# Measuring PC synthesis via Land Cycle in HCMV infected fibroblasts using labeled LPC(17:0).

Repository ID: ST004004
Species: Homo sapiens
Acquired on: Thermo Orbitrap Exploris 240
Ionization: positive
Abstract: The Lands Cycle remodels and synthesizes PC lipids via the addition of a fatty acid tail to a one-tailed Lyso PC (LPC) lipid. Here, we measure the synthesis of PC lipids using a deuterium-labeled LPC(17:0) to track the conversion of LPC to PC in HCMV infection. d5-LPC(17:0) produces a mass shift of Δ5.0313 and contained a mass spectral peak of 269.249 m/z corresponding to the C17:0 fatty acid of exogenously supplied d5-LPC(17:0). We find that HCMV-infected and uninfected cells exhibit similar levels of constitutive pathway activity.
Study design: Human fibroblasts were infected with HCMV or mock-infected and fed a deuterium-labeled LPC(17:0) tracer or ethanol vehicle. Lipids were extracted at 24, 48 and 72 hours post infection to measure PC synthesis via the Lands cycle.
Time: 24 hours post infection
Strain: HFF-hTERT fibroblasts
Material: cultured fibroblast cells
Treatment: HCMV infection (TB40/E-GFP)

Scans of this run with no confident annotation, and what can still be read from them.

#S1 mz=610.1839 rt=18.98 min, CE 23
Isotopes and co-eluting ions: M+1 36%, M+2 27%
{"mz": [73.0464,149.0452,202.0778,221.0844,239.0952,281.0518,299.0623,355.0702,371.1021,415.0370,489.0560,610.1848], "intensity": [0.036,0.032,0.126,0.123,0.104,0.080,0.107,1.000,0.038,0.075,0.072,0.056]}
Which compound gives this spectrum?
Reads as siloxane background ion.

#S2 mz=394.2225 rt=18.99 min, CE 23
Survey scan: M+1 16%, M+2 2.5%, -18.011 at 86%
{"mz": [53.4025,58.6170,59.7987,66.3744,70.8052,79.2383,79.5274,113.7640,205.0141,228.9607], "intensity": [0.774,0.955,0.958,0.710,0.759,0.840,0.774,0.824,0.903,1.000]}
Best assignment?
Ion formula probably C21H32NO6+. This scan alone may not settle the call. Much of the strong signal is not assigned to this ion.

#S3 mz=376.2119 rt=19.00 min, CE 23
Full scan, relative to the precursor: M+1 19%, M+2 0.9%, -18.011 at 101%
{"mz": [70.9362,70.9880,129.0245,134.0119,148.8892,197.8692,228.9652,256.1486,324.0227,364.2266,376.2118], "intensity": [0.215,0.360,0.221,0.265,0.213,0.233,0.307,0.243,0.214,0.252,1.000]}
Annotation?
Ion formula probably C21H30NO5+. This scan alone may not settle the call. Much of the strong signal is not assigned to this ion.

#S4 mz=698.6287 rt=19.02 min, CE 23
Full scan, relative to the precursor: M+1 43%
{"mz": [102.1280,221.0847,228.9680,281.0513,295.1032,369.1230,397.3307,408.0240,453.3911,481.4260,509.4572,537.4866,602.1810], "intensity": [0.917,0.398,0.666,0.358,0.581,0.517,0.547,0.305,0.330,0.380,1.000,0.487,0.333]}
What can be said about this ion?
Ion formula probably C42H84NO6+. This scan alone may not settle the call.

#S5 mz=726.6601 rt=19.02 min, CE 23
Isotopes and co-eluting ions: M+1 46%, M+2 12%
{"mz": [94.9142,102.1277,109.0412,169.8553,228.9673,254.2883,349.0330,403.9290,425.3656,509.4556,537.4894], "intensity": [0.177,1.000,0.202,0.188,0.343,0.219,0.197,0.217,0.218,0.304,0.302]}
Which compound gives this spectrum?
Composition C44H88NO6+; not identified further.

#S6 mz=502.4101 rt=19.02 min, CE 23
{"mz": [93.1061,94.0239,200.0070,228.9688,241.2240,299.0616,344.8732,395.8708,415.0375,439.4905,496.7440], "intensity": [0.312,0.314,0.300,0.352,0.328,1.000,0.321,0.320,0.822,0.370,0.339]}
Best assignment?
Reads as siloxane background ion. This scan alone may not settle the call. The spectrum may be mixed.

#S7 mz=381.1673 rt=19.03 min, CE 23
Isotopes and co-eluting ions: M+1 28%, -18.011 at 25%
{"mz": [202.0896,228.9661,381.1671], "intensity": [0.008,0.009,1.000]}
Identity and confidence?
Ion formula probably C21H26NaO5+. Another ion of the same compound would help confirm this.

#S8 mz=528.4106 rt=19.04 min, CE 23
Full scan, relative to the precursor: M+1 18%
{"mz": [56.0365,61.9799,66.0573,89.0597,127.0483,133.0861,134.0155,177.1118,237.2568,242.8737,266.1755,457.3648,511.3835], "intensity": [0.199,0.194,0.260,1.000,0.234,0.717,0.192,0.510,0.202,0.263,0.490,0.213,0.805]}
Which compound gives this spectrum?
Ion formula probably C26H58NO9+.
Annotated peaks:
  m/z 89.0597 C4H9O2+
  m/z 133.0861 C6H13O3+
  m/z 177.1118 C8H17O4+
  m/z 237.2568 C17H33+
  m/z 266.1755 C15H24NO3+
  m/z 511.3835 C26H55O9+ loss of NH3

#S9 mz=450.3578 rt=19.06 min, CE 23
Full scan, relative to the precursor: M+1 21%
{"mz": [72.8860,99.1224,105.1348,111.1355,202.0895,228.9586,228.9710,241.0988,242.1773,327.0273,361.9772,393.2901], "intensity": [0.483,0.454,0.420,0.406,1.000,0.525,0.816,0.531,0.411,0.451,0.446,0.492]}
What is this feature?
Ion formula probably C27H48NO4+. This scan alone may not settle the call. Much of the strong signal is not assigned to this ion.

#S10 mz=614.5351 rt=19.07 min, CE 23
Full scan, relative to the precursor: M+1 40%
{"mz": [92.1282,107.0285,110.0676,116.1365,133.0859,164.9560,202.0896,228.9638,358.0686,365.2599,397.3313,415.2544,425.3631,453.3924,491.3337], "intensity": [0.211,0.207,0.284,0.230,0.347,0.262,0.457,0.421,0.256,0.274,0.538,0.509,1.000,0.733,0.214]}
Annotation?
Composition C36H72NO6+; not identified further. This scan alone may not settle the call. Much of the strong signal is not assigned to this ion.

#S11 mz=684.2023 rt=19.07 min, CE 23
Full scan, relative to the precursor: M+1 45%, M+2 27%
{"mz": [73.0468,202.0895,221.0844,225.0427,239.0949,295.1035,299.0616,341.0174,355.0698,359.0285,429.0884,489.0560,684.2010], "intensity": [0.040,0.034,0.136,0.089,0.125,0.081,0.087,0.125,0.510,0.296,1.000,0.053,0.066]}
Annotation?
Reads as siloxane background ion.

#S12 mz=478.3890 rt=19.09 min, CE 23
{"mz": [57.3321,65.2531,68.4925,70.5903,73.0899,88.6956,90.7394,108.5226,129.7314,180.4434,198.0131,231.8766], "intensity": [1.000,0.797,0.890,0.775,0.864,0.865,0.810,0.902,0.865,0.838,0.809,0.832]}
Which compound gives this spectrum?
Ion formula probably C29H52NO4+. Much of the strong signal is not assigned to this ion. The spectrum may be mixed.

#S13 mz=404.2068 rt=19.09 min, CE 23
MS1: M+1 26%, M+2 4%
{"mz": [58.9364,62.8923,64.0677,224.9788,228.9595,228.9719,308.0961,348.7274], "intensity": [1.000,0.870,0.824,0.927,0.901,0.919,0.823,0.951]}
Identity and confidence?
Ion formula probably C22H30NO6+. This scan alone may not settle the call. Much of the strong signal is not assigned to this ion.

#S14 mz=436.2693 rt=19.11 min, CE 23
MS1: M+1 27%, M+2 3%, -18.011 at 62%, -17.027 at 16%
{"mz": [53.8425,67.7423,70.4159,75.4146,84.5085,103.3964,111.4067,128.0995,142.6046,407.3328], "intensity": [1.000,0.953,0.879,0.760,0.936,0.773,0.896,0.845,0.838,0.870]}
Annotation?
Ion formula probably C24H38NO6+. This scan alone may not settle the call. Much of the strong signal is not assigned to this ion.

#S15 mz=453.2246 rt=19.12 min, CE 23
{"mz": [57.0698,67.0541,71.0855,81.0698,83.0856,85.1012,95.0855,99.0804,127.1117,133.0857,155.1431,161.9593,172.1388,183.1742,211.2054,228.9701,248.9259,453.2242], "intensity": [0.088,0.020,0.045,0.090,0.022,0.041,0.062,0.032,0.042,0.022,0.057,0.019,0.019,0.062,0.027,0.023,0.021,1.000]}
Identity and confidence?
Ranked ion formulas (unconfirmed): C25H34NaO6+ (score 0.33, explains 83%). The spectrum may be mixed.
